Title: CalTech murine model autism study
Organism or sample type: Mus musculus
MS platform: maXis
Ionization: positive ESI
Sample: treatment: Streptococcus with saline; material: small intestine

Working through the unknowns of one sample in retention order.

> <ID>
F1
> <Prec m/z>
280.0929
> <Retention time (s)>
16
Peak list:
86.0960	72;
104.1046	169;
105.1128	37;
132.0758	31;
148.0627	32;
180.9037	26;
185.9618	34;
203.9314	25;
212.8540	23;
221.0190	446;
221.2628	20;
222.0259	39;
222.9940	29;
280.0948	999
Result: Losses from the precursor: C3H9N to 221.0190. Small ions: 86.0960 C5H12N+.

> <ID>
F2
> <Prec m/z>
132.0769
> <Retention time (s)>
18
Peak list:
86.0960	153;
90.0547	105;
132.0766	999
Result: Likely Creatine, CN(CC(=O)O)C(=N)N (C4H9N3O2, [M+H]+).

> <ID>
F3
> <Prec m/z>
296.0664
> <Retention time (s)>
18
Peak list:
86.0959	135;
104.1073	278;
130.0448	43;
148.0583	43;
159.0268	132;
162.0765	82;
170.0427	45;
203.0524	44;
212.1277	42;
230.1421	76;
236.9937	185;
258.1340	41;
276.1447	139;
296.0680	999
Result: Losses from the precursor: C3H9N to 236.9937. Small ions: 104.1073 C5H14NO+, 86.0959 C5H12N+.

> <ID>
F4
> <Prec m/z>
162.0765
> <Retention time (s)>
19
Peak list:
84.0434	277 [C4H6NO+];
87.0324	18;
91.9638	19;
98.0538	17;
102.0539	21;
102.0901	31;
103.0383	121 [C4H7O3+];
116.0708	342 [C5H10NO2+];
117.9839	18;
130.0500	305 [C5H8NO3+];
131.0576	16;
145.0262	17;
145.0507	85;
162.0766	999 [precursor]
Result: Ion C6H12NO4+, likely [M+H]+ of C6H11NO4; structure open. Class: Carboxylic acids and derivatives. A better scan would help confirm this. Estimated probability 0.93.
Structure candidates for C6H11NO4 [M+H]+, most likely first: 0.28 Glutamic acid gamma methyl ester, COC(=O)CCC(N)C(=O)O; 0.72 something else

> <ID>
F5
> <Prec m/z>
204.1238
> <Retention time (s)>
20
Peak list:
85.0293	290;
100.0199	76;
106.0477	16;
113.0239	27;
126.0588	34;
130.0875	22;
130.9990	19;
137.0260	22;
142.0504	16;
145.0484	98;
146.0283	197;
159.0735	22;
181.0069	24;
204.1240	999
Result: Ion formula C9H18NO4+; adduct and structure open. A better scan would help confirm this.

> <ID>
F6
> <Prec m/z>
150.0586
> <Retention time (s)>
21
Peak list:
84.0455	48;
85.0476	81;
87.0250	60;
102.0536	160;
103.0595	45;
104.0525	391 [C4H10NS+];
105.0554	72;
128.0217	100;
131.0603	61;
132.9968	34;
133.0325	736 [C5H9O2S+];
134.0342	34;
146.9919	39;
150.0583	999 [precursor]
Result: Likely Methionine, CSCCC(N)C(=O)O (C5H11NO2S, [M+H]+). Class: Carboxylic acids and derivatives. A better scan would help confirm this. Estimated probability 0.85.
Structure candidates for C5H11NO2S [M+H]+, most likely first: 0.85 Methionine, CSCCC(N)C(=O)O; 0.15 something else

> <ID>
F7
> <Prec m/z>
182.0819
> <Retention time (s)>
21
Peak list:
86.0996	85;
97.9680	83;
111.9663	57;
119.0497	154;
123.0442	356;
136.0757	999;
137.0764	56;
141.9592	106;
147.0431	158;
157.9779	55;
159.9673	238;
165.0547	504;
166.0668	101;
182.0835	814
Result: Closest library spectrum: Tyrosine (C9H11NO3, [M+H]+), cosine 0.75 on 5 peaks; too weak to name it. Formula candidates: C9H12NO3+ (score 0.87, explains 38%). If right, neutral C9H11NO3, [M+H]+. Assuming C9H12NO3+: assigned ions: 165.0547 C9H9O3+, 147.0431 C9H7O2+, 136.0757 C8H10NO+, 123.0442 C7H7O2+, 119.0497 C8H7O+. Losses from the precursor: NH3 to 165.0547, CH2O2 to 136.0757.

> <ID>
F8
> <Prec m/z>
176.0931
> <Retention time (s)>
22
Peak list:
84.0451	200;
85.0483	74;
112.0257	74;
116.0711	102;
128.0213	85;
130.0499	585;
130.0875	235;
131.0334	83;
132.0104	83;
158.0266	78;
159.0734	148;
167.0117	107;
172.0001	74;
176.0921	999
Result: Losses from the precursor: CH2O2 to 130.0875, C2H6O to 130.0499, C2H4O2 to 116.0711. Small ions: 130.0499 C5H8NO3+, 116.0711 C5H10NO2+.

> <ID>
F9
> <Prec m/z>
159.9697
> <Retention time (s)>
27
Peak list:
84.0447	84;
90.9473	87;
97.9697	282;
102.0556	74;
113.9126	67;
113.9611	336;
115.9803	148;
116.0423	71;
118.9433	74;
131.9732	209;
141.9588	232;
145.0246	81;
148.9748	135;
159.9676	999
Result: Likely inorganic or metal-containing ion. Estimated probability 0.80.

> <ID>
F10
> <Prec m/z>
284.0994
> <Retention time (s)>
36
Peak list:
97.0688	78;
97.1007	85 [C7H13+];
137.0446	71 [C4H9O5+];
151.0522	126;
152.0559	999;
153.0591	102;
164.9862	109;
220.9131	88;
237.0071	82;
239.9995	71;
247.2505	75;
269.1444	95;
278.8839	82;
284.0963	99 [precursor]
Result: Ion C10H14N5O5+, likely [M+H]+ of C10H13N5O5; structure open. Estimated probability 0.81.
Structure candidates for C10H13N5O5 [M+H]+, most likely first: 0.13 Guanosine, Nc1nc2c(ncn2C2OC(CO)C(O)C2O)c(=O)[nH]1; 0.06 Nc1c2ncn(C3OC(CO)C(O)C3O)c2nc[n+]1[O-]; 0.04 Crotonoside, Nc1nc(O)nc2c1ncn2C1OC(CO)C(O)C1O; 0.77 something else

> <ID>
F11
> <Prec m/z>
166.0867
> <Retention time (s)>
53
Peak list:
84.9587	40;
107.0501	53 [C7H7O+];
120.0804	999 [C8H10N+];
121.0824	129;
125.9890	52;
162.0088	42;
166.0853	794 [precursor]
Result: Ion C9H12NO2+, likely [M+H]+ of C9H11NO2; structure open. A better scan would help confirm this. Estimated probability 0.85.
Structure candidates, most likely first: 0.26 Phenylalanine, NC(Cc1ccccc1)C(=O)O as [M+H]+; 0.05 Cinnamic acid, O=C(O)C=Cc1ccccc1 as [M+NH4]+; 0.69 something else

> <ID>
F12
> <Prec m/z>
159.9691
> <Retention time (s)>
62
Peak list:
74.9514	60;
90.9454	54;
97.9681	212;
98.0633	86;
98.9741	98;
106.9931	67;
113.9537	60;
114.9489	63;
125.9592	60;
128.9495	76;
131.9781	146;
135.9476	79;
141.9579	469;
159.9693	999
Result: Likely inorganic or metal-containing ion. Estimated probability 0.65.

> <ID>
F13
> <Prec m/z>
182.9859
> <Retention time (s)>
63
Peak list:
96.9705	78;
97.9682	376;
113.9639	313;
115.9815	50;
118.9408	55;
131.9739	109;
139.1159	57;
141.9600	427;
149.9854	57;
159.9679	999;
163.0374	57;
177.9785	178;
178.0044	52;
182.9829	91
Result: Likely inorganic or metal-containing ion. Estimated probability 0.80.

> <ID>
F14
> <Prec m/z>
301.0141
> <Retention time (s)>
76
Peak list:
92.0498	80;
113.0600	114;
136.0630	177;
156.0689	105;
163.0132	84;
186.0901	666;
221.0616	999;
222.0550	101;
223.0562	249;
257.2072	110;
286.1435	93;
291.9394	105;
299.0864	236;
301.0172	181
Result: Small ions: 92.0498 C6H6N+.

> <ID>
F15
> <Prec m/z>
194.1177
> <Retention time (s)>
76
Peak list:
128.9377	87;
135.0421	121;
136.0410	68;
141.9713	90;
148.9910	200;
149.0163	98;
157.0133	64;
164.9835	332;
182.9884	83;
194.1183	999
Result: Ion formula probably C11H16NO2+. A better scan would help confirm this.

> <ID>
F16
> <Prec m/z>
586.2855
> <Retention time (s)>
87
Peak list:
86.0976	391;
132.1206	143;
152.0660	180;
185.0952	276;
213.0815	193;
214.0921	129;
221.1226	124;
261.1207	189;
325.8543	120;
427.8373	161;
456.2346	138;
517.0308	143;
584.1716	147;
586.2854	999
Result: Ion formula C24H40N7O10+; adduct and structure open. A better scan would help confirm this.

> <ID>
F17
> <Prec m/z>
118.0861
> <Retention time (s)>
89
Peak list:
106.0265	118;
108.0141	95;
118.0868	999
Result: Ion formula probably C5H12NO2+. A better scan would help confirm this.

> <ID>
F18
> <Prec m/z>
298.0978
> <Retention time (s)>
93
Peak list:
136.0620	999 [C5H6N5+];
137.0617	115;
298.0974	496 [precursor]
Result: Tentatively 5'-methylthioadenosine, CSCC1OC(n2cnc3c(N)ncnc32)C(O)C1O (C11H15N5O3S, [M+H]+). Class: 5'-deoxyribonucleosides. Estimated probability 0.53.
Structure candidates for C11H15N5O3S [M+H]+, most likely first: 0.53 5'-methylthioadenosine, CSCC1OC(n2cnc3c(N)ncnc32)C(O)C1O; 0.47 something else

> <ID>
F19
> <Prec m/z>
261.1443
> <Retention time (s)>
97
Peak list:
84.0468	116;
86.0973	219 [C5H12N+];
130.0178	31;
130.0499	80 [C5H8NO3+];
132.1013	273 [C6H14NO2+];
198.1006	51 [C9H14N2O3+•];
199.1171	41;
203.1267	46;
216.1471	35;
225.0299	40;
244.1082	71;
252.7403	41;
256.9816	37;
261.1432	999 [precursor]
Result: [M+H]+ of C11H20N2O5; a weak lead is gamma-Glutamylleucine, CC(C)CC(NC(=O)CCC(N)C(=O)O)C(=O)O or something close to it. Class: Carboxylic acids and derivatives. Estimated probability 0.56.
Structure candidates for C11H20N2O5 [M+H]+, most likely first: 0.44 gamma-Glutamylleucine, CC(C)CC(NC(=O)CCC(N)C(=O)O)C(=O)O; 0.07 gamma-Glu-Ile, CCC(C)C(NC(=O)CCC(N)C(=O)O)C(=O)O; 0.49 something else

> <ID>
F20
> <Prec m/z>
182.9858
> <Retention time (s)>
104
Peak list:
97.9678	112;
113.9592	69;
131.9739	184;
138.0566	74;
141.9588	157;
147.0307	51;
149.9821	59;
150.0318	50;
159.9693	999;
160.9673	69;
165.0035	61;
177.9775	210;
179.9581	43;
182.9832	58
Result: Likely inorganic or metal-containing ion. Estimated probability 0.80.

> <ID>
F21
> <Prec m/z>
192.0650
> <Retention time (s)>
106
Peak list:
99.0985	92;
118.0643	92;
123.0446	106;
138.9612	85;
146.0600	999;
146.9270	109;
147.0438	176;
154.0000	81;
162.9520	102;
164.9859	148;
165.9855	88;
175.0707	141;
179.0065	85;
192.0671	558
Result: Formula candidates: C10H10NO3+ (score 0.49, explains 26%). Losses from the precursor: CH3NO to 147.0438, CH2O2 to 146.0600. Small ions: 123.0446 C7H7O2+.

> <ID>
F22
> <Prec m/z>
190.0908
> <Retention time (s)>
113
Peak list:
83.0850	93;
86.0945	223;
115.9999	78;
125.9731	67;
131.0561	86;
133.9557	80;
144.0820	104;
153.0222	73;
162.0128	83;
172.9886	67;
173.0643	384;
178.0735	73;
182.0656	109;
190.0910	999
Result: Ion formula probably C8H16NO2S+. A better scan would help confirm this.

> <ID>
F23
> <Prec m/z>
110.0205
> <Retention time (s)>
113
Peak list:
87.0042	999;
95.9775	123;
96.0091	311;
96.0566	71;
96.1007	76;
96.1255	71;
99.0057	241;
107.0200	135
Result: Reads as magnesium adduct ion (MgC2H4N3O+). A better scan would help confirm this. Estimated probability 0.90.

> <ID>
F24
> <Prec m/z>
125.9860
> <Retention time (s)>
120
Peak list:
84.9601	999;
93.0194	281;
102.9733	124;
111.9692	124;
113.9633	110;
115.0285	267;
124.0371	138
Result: Likely inorganic or metal-containing ion. A better scan would help confirm this. Estimated probability 0.60.

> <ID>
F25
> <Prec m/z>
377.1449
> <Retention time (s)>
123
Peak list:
86.1009	48;
102.0538	45;
119.0328	57;
172.0881	103 [C12H12O+•];
200.0872	49 [C4H14N3O6+];
216.0757	60;
223.0788	43;
243.0883	578 [C12H11N4O2+];
282.9037	45;
337.6926	63;
353.9153	48;
375.1528	43;
375.4547	49;
377.1455	999 [precursor]
Result: Tentatively Riboflavin, Cc1cc2nc3c(=O)[nH]c(=O)nc-3n(CC(O)C(O)C(O)CO)c2cc1C (C17H20N4O6, [M+H]+). Class: Pteridines and derivatives. Estimated probability 0.56.
Structure candidates for C17H20N4O6 [M+H]+, most likely first: 0.56 Riboflavin, Cc1cc2nc3c(=O)[nH]c(=O)nc-3n(CC(O)C(O)C(O)CO)c2cc1C; 0.44 something else

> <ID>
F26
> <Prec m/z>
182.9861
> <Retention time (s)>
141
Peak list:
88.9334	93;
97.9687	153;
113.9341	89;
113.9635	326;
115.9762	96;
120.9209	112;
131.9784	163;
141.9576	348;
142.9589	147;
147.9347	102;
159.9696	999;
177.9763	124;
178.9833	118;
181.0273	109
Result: Likely inorganic or metal-containing ion. Estimated probability 0.80.

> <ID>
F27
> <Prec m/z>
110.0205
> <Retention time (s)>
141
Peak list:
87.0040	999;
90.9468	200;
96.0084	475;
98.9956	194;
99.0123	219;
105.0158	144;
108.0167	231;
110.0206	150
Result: Reads as magnesium adduct ion (MgC2H4N3O+). A better scan would help confirm this. Estimated probability 0.90.

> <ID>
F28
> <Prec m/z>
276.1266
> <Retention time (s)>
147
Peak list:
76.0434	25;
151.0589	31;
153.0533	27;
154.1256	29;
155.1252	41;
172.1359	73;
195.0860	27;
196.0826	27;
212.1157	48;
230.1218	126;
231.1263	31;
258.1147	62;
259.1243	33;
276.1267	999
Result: Ion formula probably C12H22NO4S+.

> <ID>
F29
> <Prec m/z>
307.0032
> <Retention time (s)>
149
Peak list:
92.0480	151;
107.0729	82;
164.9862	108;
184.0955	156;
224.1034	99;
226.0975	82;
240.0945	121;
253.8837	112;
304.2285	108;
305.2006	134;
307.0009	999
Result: Ion formula probably C10H9ClN4NaO2S+. Another ion of the same compound would help confirm this.
